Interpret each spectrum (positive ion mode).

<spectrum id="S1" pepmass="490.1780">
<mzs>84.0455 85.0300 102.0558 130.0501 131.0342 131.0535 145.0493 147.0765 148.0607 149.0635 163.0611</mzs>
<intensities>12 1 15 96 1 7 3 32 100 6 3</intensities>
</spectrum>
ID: Likely magnesium adduct ion: MgC17H30N4O11+. Estimated probability 0.56. Retention 17 s.

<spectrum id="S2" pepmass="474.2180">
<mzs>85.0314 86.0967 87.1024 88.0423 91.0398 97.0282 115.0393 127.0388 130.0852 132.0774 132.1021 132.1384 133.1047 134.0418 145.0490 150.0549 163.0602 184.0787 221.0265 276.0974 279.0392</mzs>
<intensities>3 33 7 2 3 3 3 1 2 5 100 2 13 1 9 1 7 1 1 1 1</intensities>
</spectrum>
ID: Low-mass fragments fit 132.1021 C6H14NO2+, 86.0967 C5H12N+. Possible markers: 86.0967 (leucine or isoleucine immonium). Retention 21 s.

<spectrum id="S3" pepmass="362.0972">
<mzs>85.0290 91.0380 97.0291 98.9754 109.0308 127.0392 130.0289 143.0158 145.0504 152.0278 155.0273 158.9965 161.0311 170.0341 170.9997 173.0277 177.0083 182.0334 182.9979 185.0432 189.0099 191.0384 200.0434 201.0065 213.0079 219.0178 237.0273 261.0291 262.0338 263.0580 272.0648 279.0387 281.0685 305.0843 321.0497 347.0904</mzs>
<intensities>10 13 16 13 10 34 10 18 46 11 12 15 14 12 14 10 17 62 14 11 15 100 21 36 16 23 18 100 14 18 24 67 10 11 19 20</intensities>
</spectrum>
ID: Precursor loses C6H10O5 to 200.0434, C6H12O6 to 182.0334. Low-mass fragments fit 127.0392 C6H7O3+, 97.0291 C5H5O2+, 85.0290 C4H5O2+. Retention 23 s.

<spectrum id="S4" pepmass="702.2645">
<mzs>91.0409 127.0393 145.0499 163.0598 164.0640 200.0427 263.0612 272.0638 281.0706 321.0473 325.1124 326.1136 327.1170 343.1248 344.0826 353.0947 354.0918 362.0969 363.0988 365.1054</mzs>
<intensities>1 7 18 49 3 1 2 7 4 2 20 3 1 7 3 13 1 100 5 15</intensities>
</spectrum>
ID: Low-mass fragments fit 127.0393 C6H7O3+. Retention 27 s.

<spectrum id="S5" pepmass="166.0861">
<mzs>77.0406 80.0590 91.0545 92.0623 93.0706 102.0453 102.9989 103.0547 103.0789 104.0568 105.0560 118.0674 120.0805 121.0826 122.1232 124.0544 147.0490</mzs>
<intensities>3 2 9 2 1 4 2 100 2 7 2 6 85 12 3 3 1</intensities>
<ion>"" "" "C7H7+ (loss of C2H5NO2)" "" "" "" "" "C8H7+ (loss of CH5NO2)" "" "" "" "" "C8H10N+ (loss of CH2O2)" "" "" "" ""</ion>
</spectrum>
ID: Tentatively Phenylalanine, NC(Cc1ccccc1)C(=O)O (C9H11NO2, [M+H]+). Estimated probability 0.67. Retention 31 s.
Possible structures for C9H11NO2 [M+H]+ (probability): Phenylalanine, NC(Cc1ccccc1)C(=O)O 0.67 | not listed 0.33

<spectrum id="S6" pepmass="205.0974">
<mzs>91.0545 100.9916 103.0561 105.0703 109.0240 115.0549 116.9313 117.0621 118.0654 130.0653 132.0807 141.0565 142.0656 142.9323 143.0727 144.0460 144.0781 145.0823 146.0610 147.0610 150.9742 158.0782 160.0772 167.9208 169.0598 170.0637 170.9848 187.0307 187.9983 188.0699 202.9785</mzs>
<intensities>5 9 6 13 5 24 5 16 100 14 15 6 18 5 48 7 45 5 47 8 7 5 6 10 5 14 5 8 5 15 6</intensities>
<ion>"C7H7+" "" "" "C8H9+" "" "C9H7+ (loss of C2H6N2O2)" "" "" "C8H8N+ (loss of C3H5NO2)" "C9H8N+ (loss of C2H5NO2)" "C9H10N+ (loss of C2H3NO2)" "" "C10H8N+ (loss of CH5NO2)" "" "C10H9N+•" "" "" "" "C9H8NO+ (loss of C2H5NO)" "" "" "" "" "" "" "" "" "" "" "C11H10NO2+ (loss of NH3)" ""</ion>
</spectrum>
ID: Tentatively Tryptophan, NC(Cc1c[nH]c2ccccc12)C(=O)O (C11H12N2O2, [M+H]+). Class: Indoles and derivatives. Estimated probability 0.69. Retention 53 s.
Possible structures for C11H12N2O2 [M+H]+ (probability): Tryptophan, NC(Cc1c[nH]c2ccccc12)C(=O)O 0.69 | not listed 0.31

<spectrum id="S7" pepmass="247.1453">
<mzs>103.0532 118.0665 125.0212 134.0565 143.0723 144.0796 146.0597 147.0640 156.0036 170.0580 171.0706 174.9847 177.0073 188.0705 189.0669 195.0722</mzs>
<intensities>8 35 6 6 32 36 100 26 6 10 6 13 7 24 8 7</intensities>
<ion>"" "" "" "" "C10H9N+•" "" "C9H8NO+" "" "" "" "" "" "" "C11H10NO2+ (loss of C3H9N)" "" ""</ion>
</spectrum>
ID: Ion formula probably C14H19N2O2+. This scan alone may not settle the call. Estimated probability 0.68. Retention 78 s.

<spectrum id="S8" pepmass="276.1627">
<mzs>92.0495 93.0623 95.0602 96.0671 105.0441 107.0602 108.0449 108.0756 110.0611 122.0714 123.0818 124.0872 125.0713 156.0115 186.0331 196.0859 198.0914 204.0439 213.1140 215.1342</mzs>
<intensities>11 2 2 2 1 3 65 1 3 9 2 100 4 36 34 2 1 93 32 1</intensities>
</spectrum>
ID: Unassigned. Retention 154 s.

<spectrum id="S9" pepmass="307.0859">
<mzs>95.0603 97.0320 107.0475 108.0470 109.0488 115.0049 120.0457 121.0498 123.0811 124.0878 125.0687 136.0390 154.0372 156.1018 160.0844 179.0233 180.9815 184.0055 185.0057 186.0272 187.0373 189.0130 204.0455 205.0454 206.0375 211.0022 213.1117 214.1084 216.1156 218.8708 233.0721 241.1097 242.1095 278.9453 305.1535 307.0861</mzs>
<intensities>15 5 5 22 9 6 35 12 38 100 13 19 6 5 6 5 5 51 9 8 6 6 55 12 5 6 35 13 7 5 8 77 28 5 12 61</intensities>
<ion>"C5H7N2+" "" "" "C3H10NOS+" "" "" "" "" "C8H11O+" "C6H10N3+" "" "C7H6NO2+" "" "" "" "" "" "C7H6NO3S+" "" "" "" "" "C9H8N4S+•" "" "C9H8N3OS+" "" "" "" "" "" "" "" "" "" "" "C13H15N4O3S+ precursor"</ion>
</spectrum>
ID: Tentatively Cc1cc(C)nc(NS(=O)(=O)c2ccc(NC=O)cc2)n1 (C13H14N4O3S, [M+H]+). Estimated probability 0.69. Retention 157 s.
Possible structures for C13H14N4O3S [M+H]+ (probability): Cc1cc(C)nc(NS(=O)(=O)c2ccc(NC=O)cc2)n1 0.69 | not listed 0.31

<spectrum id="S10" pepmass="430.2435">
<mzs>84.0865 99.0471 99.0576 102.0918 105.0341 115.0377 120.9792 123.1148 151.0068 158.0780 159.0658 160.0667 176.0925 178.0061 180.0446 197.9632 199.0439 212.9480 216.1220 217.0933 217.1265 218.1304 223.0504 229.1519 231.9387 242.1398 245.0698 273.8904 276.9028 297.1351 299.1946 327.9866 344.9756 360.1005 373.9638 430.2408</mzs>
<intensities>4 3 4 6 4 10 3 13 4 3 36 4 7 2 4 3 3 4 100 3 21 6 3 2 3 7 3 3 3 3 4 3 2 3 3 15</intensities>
<ion>"" "" "" "C5H12NO+" "" "" "" "" "" "" "C7H11O4+ (*CCOC(=O)CCC(=O)OC)" "" "C7H14NO4+" "" "" "" "" "" "C10H18NO4+" "" "" "" "" "" "" "C12H20NO4+" "" "" "" "" "" "" "" "" "" "C21H36NO8+ precursor"</ion>
</spectrum>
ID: Likely COC(=O)CCC(=O)OCCN1C(C)(C)CC(OC(=O)CCC(=O)OC)CC1(C)C (C21H35NO8, [M+H]+). Estimated probability 0.75. Retention 205 s.
Possible structures for C21H35NO8 [M+H]+ (probability): COC(=O)CCC(=O)OCCN1C(C)(C)CC(OC(=O)CCC(=O)OC)CC1(C)C 0.75 | not listed 0.25

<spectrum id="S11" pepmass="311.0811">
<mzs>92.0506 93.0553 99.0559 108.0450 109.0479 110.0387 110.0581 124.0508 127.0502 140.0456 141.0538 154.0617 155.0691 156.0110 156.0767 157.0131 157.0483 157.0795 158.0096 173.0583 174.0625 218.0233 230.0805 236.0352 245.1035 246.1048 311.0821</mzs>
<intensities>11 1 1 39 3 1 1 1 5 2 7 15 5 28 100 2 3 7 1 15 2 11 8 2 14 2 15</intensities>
<ion>"" "" "" "C6H6NO+" "" "" "" "" "C5H7N2O2+" "" "C7H9O3+" "C6H8N3O2+ (*Nc1cc(OC)nc(OC)n1)" "" "C6H6NO2S+ (*S(=O)(=O)c1ccc(N)cc1)" "C6H10N3O2+ (*Nc1cc(OC)nc(OC)n1)" "" "" "" "" "C9H7N3O+•" "" "C6H8N3O4S+ (*S(=O)(=O)Nc1cc(OC)nc(OC)n1)" "" "" "C12H13N4O2+ (loss of H2O2S)" "" "C12H15N4O4S+ precursor"</ion>
</spectrum>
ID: Likely Sulfadimethoxine, COc1cc(NS(=O)(=O)c2ccc(N)cc2)nc(OC)n1 (C12H14N4O4S, [M+H]+). Class: Benzene and substituted derivatives. Estimated probability 0.79. Retention 231 s.
Possible structures for C12H14N4O4S [M+H]+ (probability): Sulfadimethoxine, COc1cc(NS(=O)(=O)c2ccc(N)cc2)nc(OC)n1 0.79 | sulphamoprine, COc1cc(OC)nc(NS(=O)(=O)c2ccc(N)cc2)n1 0.09 | Sulfadoxine, COc1ncnc(NS(=O)(=O)c2ccc(N)cc2)c1OC 0.05 | not listed 0.07

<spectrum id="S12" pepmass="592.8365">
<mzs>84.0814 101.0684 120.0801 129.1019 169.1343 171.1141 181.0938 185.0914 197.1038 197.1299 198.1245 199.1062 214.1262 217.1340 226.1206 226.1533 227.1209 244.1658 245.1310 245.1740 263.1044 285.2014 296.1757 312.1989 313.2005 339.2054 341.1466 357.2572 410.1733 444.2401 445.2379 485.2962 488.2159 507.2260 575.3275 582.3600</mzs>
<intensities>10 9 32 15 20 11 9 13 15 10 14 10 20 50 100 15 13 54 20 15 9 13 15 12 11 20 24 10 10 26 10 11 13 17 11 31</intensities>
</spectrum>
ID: Low-mass fragments fit 169.1343 C9H17N2O+, 120.0801 C8H10N+, 84.0814 C5H10N+. Possible markers: 120.0801 (phenylalanine immonium). Retention 240 s.

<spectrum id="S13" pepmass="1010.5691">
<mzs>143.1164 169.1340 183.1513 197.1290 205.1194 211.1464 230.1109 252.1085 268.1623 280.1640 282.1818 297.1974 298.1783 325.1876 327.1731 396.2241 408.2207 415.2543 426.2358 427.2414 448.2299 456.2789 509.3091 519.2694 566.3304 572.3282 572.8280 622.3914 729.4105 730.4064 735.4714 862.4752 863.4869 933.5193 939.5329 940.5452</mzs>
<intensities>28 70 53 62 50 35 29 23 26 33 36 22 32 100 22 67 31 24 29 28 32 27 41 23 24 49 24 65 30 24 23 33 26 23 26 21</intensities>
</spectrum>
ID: Low-mass fragments fit 169.1340 C9H17N2O+. Retention 273 s.

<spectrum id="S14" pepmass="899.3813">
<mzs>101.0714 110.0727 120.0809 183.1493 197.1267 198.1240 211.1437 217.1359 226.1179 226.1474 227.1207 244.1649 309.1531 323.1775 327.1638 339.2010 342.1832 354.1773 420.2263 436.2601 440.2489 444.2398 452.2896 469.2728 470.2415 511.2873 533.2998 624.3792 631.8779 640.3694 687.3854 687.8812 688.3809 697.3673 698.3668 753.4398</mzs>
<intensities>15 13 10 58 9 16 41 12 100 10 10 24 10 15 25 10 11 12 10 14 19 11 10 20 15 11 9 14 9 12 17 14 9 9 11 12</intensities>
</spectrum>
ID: Low-mass fragments fit 120.0809 C8H10N+, 101.0714 C4H9N2O+. Retention 300 s.

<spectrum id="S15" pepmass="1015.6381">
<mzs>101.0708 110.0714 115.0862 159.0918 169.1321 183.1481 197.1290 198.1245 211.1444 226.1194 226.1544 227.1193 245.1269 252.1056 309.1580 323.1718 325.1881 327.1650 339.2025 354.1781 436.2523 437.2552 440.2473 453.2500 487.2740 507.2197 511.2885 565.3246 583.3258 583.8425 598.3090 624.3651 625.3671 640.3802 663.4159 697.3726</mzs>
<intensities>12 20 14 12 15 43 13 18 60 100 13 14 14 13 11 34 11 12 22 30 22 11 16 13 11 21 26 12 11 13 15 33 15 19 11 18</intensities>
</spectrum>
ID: Low-mass fragments fit 159.0918 C10H11N2+, 115.0862 C5H11N2O+, 101.0708 C4H9N2O+. Retention 300 s.

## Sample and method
Source: Homo sapiens
Mass spectrometer: maXis
Study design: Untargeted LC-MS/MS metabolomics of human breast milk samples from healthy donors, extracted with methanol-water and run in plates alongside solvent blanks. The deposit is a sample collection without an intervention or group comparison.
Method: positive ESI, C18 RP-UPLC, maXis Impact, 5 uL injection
Extract: methanol-water (4:1)
Material: breast milk
Clinical group: healthy
